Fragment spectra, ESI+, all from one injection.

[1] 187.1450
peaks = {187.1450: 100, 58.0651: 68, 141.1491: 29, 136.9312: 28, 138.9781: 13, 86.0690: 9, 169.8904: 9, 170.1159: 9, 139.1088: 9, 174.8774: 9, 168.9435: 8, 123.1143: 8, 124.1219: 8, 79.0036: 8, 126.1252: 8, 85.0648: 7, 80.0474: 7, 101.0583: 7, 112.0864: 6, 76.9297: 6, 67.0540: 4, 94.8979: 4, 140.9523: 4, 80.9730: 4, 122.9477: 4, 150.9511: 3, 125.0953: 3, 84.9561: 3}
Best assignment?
C9H19N2O2+; most likely C9H18N2O2 as [M+H]+. No structure assigned. Retention 3.2 min.

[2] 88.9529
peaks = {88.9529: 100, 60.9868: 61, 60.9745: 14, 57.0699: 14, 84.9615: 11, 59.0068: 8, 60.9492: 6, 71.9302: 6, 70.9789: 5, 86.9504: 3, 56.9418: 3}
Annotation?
Reads as inorganic or metal-containing ion. Estimated probability 0.80. Retention 3.3 min.

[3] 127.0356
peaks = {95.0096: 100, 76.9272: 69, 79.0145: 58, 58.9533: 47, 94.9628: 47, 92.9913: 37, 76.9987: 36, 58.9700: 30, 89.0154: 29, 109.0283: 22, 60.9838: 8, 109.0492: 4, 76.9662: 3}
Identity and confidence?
Probably not a sample metabolite as such: magnesium adduct ion, MgC3H7N2O2+. A better scan would help confirm this. Estimated probability 0.69. Retention 3.0 min.

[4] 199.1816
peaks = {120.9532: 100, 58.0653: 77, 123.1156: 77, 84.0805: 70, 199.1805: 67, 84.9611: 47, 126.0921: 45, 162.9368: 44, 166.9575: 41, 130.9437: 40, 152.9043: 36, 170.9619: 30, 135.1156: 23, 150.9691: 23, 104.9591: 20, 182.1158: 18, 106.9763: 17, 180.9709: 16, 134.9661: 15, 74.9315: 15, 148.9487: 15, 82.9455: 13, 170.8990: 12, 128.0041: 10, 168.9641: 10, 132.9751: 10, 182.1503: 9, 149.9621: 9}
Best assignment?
Tentative composition C11H23N2O+. The call may need more than this one scan. Some main peaks are unassigned, so the spectrum may be mixed. Retention 3.3 min.

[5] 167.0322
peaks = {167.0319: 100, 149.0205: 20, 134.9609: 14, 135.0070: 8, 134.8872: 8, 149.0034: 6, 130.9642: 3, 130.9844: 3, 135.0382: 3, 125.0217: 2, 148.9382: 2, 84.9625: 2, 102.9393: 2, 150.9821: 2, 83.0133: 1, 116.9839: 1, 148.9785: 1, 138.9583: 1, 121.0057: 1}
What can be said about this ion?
Losses from the precursor: H2O to 149.0205, C2H2O to 125.0217. No formula scored well. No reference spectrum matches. Retention 3.2 min.

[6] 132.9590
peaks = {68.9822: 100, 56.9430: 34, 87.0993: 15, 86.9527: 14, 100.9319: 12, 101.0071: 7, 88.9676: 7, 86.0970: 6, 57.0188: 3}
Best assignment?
Reads as inorganic or metal-containing ion. Estimated probability 0.80. Retention 3.0 min.

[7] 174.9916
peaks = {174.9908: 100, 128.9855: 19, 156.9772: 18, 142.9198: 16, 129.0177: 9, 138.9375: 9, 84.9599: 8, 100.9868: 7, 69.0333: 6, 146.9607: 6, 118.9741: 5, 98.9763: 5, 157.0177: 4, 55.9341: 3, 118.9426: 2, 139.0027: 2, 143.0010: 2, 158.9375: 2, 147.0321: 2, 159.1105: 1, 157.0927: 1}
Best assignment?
Losses from the precursor: C2H4 to 146.9607, CH2O2 to 128.9855. Tentative composition C5H4ClN2O3+. Retention 3.1 min.

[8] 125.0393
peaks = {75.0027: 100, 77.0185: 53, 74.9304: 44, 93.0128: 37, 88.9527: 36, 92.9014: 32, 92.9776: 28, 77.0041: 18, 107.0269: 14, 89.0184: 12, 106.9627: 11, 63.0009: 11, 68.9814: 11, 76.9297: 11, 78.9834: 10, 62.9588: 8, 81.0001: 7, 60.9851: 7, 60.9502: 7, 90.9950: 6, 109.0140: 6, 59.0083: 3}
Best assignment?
Probably not a sample metabolite as such: aluminium adduct ion, AlC2H10O4+. A better scan would help confirm this. Estimated probability 0.78. Retention 3.1 min.

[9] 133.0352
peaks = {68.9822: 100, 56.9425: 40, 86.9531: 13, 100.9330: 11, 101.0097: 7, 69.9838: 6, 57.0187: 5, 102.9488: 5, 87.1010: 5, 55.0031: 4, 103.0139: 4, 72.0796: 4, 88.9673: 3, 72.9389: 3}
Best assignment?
Probably not a sample metabolite as such: magnesium adduct ion, MgC3H9O4+. Estimated probability 0.74. Retention 3.4 min.

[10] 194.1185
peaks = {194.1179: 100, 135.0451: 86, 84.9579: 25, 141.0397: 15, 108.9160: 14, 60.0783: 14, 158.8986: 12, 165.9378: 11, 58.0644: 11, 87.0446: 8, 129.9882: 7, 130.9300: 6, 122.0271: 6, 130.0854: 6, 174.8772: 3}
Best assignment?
Losses from the precursor: C3H9N to 135.0451. C11H16NO2+; most likely C11H15NO2 as [M+H]+. No structure assigned. Estimated probability 0.79. Retention 3.1 min.

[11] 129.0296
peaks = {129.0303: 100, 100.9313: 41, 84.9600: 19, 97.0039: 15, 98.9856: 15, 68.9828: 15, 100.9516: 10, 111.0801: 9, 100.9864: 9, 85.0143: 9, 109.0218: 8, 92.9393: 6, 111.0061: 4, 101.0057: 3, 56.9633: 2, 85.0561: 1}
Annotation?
Reads as inorganic or metal-containing ion. Estimated probability 0.80. Retention 3.4 min.

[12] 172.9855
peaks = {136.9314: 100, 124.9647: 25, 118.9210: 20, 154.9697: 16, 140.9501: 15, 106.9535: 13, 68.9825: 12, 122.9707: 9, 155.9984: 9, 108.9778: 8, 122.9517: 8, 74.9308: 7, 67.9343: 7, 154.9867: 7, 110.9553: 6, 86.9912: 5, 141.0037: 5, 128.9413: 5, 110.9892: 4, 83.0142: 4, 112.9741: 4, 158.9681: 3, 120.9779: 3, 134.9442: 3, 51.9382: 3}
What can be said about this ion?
Reads as inorganic or metal-containing ion. Estimated probability 0.80. Retention 3.2 min.

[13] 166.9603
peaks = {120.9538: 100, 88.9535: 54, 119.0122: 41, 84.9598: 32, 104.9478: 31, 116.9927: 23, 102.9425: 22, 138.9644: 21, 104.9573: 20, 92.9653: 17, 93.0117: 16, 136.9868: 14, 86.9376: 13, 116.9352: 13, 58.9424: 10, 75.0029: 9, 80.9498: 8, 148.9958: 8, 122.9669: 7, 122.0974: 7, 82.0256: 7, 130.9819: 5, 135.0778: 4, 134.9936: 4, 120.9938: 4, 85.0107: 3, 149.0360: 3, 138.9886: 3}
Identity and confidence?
Reads as inorganic or metal-containing ion. Estimated probability 0.65. Retention 3.2 min.

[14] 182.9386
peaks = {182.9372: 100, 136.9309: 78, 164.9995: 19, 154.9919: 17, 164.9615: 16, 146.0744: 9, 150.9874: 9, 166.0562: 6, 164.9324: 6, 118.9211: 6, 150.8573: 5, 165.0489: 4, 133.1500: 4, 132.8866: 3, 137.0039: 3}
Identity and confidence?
Reads as inorganic or metal-containing ion. A better scan would help confirm this. Estimated probability 0.78. Retention 3.0 min.

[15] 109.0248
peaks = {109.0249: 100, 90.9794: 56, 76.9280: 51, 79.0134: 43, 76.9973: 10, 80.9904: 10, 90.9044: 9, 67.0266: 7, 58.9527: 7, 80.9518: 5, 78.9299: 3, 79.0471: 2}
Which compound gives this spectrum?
Losses from the precursor: CH2O to 79.0134, CH4O to 76.9973. No formula scored well. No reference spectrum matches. Retention 3.3 min.

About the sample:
Species: Mus musculus
Mass spectrometer: 6545 Q-TOF LC/MS
Preparation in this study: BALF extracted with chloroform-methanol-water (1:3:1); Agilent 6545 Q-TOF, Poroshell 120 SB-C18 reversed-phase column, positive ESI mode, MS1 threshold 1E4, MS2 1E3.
Study design: Bronchoalveolar lavage fluid from mice with or without induced acute respiratory distress syndrome (ARDS) was profiled by untargeted LC-MS/MS. ARDS mice received sham, LPS, or engineered extracellular vesicles (IL4 or IL10) treatments, compared with healthy controls.
Health: ARDS
Treatment: ARDS, LPS
Material: bronchoalveolar lavage fluid
Extract: chloroform-methanol-water (1:3:1)
Latitude and longitude as deposited: 40.00 N, 83.02 W
Dataset: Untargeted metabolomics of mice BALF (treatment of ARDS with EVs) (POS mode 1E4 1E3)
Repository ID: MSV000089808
